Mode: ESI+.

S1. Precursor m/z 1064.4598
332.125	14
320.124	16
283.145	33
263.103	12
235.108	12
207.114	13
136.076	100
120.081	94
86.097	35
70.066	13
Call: Fragments with one fitting formula: 136.076 C8H10NO+, 120.081 C8H10N+, 86.097 C5H12N+, 70.066 C4H8N+. Formula: undetermined. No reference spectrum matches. Retention time: 3.6 min.

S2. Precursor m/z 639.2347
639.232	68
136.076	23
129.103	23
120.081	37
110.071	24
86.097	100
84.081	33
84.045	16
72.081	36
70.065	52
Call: Fragments with one fitting formula: 136.076 C8H10NO+, 120.081 C8H10N+, 110.071 C5H8N3+, 86.097 C5H12N+, 84.081 C5H10N+, 84.045 C4H6NO+, 72.081 C4H10N+, 70.065 C4H8N+. Ranked ion formulas (unconfirmed): C24H39N4O16+, score 0.14. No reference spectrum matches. Retention time: 4.1 min.

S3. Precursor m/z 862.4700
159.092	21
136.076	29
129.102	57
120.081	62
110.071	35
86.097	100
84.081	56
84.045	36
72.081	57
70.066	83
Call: Fragments with one fitting formula: 159.092 C10H11N2+, 136.076 C8H10NO+, 120.081 C8H10N+, 110.071 C5H8N3+, 86.097 C5H12N+, 84.081 C5H10N+, 84.045 C4H6NO+, 72.081 C4H10N+, 70.066 C4H8N+. Formula: undetermined. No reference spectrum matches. Retention time: 4.2 min.

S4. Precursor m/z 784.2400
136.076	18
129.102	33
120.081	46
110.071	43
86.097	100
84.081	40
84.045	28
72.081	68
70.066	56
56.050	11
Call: Fragments with one fitting formula: 136.076 C8H10NO+, 120.081 C8H10N+, 110.071 C5H8N3+, 86.097 C5H12N+, 84.081 C5H10N+, 84.045 C4H6NO+, 72.081 C4H10N+, 70.066 C4H8N+, 56.050 C3H6N+. Formula: undetermined. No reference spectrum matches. Retention time: 4.9 min.

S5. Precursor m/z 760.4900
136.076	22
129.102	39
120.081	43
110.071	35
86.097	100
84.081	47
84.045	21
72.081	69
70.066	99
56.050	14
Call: Fragments with one fitting formula: 136.076 C8H10NO+, 120.081 C8H10N+, 110.071 C5H8N3+, 86.097 C5H12N+, 84.081 C5H10N+, 84.045 C4H6NO+, 72.081 C4H10N+, 70.066 C4H8N+, 56.050 C3H6N+. Formula: undetermined. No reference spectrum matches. Retention time: 4.1 min.

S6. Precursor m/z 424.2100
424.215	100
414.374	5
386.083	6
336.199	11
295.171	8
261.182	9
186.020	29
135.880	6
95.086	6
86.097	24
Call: Fragments with one fitting formula: 95.086 C7H11+, 86.097 C5H12N+. Formula: undetermined. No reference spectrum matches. Retention time: 4.3 min.

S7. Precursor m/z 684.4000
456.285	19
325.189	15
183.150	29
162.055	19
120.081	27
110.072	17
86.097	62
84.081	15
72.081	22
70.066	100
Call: Fragments with one fitting formula: 120.081 C8H10N+, 110.072 C5H8N3+, 86.097 C5H12N+, 84.081 C5H10N+, 72.081 C4H10N+, 70.066 C4H8N+. Formula: undetermined. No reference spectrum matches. Retention time: 3.5 min.

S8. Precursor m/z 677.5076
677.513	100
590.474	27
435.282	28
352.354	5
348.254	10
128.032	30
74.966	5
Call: Ranked ion formulas (unconfirmed): C37H70N2NaO7+, score 0.23. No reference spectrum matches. Retention time: 9.8 min.

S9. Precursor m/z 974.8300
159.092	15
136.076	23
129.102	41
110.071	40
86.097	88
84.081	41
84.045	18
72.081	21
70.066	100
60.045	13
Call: Fragments with one fitting formula: 159.092 C10H11N2+, 136.076 C8H10NO+, 110.071 C5H8N3+, 86.097 C5H12N+, 84.081 C5H10N+, 84.045 C4H6NO+, 72.081 C4H10N+, 70.066 C4H8N+, 60.045 C2H6NO+. Formula: undetermined. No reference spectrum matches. Retention time: 4.4 min.

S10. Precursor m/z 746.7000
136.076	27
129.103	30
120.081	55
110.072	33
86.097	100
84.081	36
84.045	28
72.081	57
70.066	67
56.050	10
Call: Fragments with one fitting formula: 136.076 C8H10NO+, 120.081 C8H10N+, 110.072 C5H8N3+, 86.097 C5H12N+, 84.081 C5H10N+, 84.045 C4H6NO+, 72.081 C4H10N+, 70.066 C4H8N+, 56.050 C3H6N+. Ranked ion formulas (unconfirmed): C43H92N3O6+, score 0.12. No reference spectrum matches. Retention time: 5.4 min.

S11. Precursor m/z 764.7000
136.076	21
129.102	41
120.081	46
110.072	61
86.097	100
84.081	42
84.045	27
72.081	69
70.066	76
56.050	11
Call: Fragments with one fitting formula: 136.076 C8H10NO+, 120.081 C8H10N+, 110.072 C5H8N3+, 86.097 C5H12N+, 84.081 C5H10N+, 84.045 C4H6NO+, 72.081 C4H10N+, 70.066 C4H8N+, 56.050 C3H6N+. Formula: undetermined. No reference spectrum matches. Retention time: 5.1 min.

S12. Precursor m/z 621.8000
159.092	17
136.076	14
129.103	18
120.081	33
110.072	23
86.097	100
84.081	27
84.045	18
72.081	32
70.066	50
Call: Fragments with one fitting formula: 159.092 C10H11N2+, 136.076 C8H10NO+, 120.081 C8H10N+, 110.072 C5H8N3+, 86.097 C5H12N+, 84.081 C5H10N+, 84.045 C4H6NO+, 72.081 C4H10N+, 70.066 C4H8N+. Formula: undetermined. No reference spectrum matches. Retention time: 4.0 min.

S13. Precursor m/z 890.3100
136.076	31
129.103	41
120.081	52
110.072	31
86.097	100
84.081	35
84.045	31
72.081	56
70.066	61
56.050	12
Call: Fragments with one fitting formula: 136.076 C8H10NO+, 120.081 C8H10N+, 86.097 C5H12N+, 84.081 C5H10N+, 84.045 C4H6NO+, 72.081 C4H10N+, 70.066 C4H8N+, 56.050 C3H6N+. Formula: undetermined. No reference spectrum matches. Retention time: 6.1 min.

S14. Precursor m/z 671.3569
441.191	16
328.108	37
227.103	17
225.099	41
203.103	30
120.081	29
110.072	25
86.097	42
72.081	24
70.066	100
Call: Fragments with one fitting formula: 120.081 C8H10N+, 110.072 C5H8N3+, 86.097 C5H12N+, 72.081 C4H10N+, 70.066 C4H8N+. Formula: undetermined. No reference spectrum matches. Retention time: 3.1 min.

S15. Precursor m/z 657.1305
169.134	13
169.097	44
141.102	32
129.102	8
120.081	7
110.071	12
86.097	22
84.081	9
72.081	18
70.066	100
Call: Fragments with one fitting formula: 169.134 C9H17N2O+, 169.097 C8H13N2O2+, 141.102 C7H13N2O+, 120.081 C8H10N+, 110.071 C5H8N3+, 86.097 C5H12N+, 84.081 C5H10N+, 72.081 C4H10N+, 70.066 C4H8N+. Ranked ion formulas (unconfirmed): C21H30N4O18P+, score 0.12. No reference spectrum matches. Retention time: 4.4 min.

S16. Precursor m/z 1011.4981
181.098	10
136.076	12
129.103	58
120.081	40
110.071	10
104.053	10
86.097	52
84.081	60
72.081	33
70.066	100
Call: Fragments with one fitting formula: 136.076 C8H10NO+, 120.081 C8H10N+, 110.071 C5H8N3+, 86.097 C5H12N+, 84.081 C5H10N+, 72.081 C4H10N+, 70.066 C4H8N+. Formula: undetermined. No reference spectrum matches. Retention time: 3.8 min.

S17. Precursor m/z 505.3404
279.172	24	C15H23N2O3+
261.160	13	C15H21N2O2+
233.165	17	C14H21N2O+
227.176	17	C12H23N2O2+
199.181	20	C11H23N2O+
120.081	85	C8H10N+
86.097	100	C5H12N+
84.081	8	C5H10N+
72.081	10	C4H10N+
70.066	20	C4H8N+
Call: Tentatively CC(C)CC(N)C(=O)NC(CC(C)C)C(=O)NC(CC(C)C)C(=O)NC(Cc1ccccc1)C(=O)O or a related isomer (C27H44N4O5, [M+H]+). Class: Polypeptides. (p = 0.52). Retention time: 3.9 min.
Possible structures for C27H44N4O5 [M+H]+ (probability): CC(C)CC(N)C(=O)NC(CC(C)C)C(=O)NC(CC(C)C)C(=O)NC(Cc1ccccc1)C(=O)O (15%); CCC(C)C(N)C(=O)NC(C(=O)NC(C(=O)NC(Cc1ccccc1)C(=O)O)C(C)CC)C(C)CC (6%); something else (79%)

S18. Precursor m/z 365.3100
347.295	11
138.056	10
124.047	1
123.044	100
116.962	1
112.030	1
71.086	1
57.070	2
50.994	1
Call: Fragments with one fitting formula: 138.056 C7H8NO2+, 123.044 C7H7O2+. Formula: undetermined. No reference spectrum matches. Retention time: 6.1 min.

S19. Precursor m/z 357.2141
226.119	13	C10H16N3O3+
199.181	24	C11H23N2O+
155.082	27	C7H11N2O2+
132.102	10	C6H14NO2+
127.087	6	C6H11N2O+
110.071	8	C5H8N3+
86.097	100	C5H12N+
84.081	8	C5H10N+
72.081	10	C4H10N+
70.066	54	C4H8N+
Call: Ion C16H29N4O5+, likely [M+H]+ of C16H28N4O5; structure open. (p = 0.88). Retention time: 3.1 min.

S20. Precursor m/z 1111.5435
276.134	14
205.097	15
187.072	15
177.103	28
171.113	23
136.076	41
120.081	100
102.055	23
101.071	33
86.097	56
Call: Fragments with one fitting formula: 171.113 C8H15N2O2+, 136.076 C8H10NO+, 120.081 C8H10N+, 102.055 C4H8NO2+, 101.071 C4H9N2O+, 86.097 C5H12N+. Formula: undetermined. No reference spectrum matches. Retention time: 3.3 min.

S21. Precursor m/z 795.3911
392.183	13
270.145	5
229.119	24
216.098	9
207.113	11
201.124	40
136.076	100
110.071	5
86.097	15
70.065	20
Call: Fragments with one fitting formula: 136.076 C8H10NO+, 86.097 C5H12N+, 70.065 C4H8N+. Formula: undetermined. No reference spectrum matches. Retention time: 2.7 min.

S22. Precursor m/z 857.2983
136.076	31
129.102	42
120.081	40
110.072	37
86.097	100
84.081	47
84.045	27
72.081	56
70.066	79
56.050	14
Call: Fragments with one fitting formula: 136.076 C8H10NO+, 120.081 C8H10N+, 110.072 C5H8N3+, 86.097 C5H12N+, 84.081 C5H10N+, 84.045 C4H6NO+, 72.081 C4H10N+, 70.066 C4H8N+, 56.050 C3H6N+. Formula: undetermined. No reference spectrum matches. Retention time: 4.8 min.

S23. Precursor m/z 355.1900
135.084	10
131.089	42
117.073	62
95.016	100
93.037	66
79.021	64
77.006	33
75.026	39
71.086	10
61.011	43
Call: Fragments with one fitting formula: 71.086 C5H11+. Ranked ion formulas (unconfirmed): C14H31N2O6S+, score 0.39. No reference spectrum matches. Retention time: 8.3 min.

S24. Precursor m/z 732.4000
136.076	30	C8H10NO+
129.102	30
120.081	47	C8H10N+
110.072	30	C5H8N3+
86.097	100	C5H12N+
84.081	39	C5H10N+
84.045	25	C4H6NO+
72.081	56	C4H10N+
70.066	74	C4H8N+
55.055	13	C4H7+
Call: Ion formula probably C34H54N9O9+. (p = 0.59). Retention time: 5.2 min.

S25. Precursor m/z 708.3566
708.356	100	C32H50N7O11+ (precursor)
593.327	79
333.191	29	C16H29O7+
129.102	31
120.082	35	C8H10N+
110.071	44	C5H8N3+
86.097	100	C5H12N+
84.081	29	C5H10N+
72.081	29	C4H10N+
70.066	92	C4H8N+
Call: Ion formula probably C32H50N7O11+. Another ion of the same compound would help confirm this. (p = 0.63). Retention time: 3.0 min.

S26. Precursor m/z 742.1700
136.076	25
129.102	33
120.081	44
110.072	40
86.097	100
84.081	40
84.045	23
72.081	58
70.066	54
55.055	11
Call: Fragments with one fitting formula: 136.076 C8H10NO+, 120.081 C8H10N+, 110.072 C5H8N3+, 86.097 C5H12N+, 84.081 C5H10N+, 84.045 C4H6NO+, 72.081 C4H10N+, 70.066 C4H8N+, 55.055 C4H7+. Formula: undetermined. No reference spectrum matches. Retention time: 4.8 min.

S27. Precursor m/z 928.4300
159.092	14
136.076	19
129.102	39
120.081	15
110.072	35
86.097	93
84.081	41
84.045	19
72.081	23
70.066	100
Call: Fragments with one fitting formula: 159.092 C10H11N2+, 136.076 C8H10NO+, 120.081 C8H10N+, 110.072 C5H8N3+, 86.097 C5H12N+, 84.081 C5H10N+, 84.045 C4H6NO+, 72.081 C4H10N+, 70.066 C4H8N+. Formula: undetermined. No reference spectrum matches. Retention time: 4.4 min.

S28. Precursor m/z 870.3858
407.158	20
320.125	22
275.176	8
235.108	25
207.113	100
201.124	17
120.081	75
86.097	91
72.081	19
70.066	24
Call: Fragments with one fitting formula: 120.081 C8H10N+, 86.097 C5H12N+, 72.081 C4H10N+, 70.066 C4H8N+. Formula: undetermined. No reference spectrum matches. Retention time: 2.7 min.

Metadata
Sample origin: Mus musculus
Acquired on: Q Exactive
Preparation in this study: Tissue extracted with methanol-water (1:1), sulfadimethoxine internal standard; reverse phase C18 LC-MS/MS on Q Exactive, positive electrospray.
Extract: methanol-water (1:1)
Method: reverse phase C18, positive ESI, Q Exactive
Material: caecum
Title: ABX 3D Mouse Plates 1-16
Accession: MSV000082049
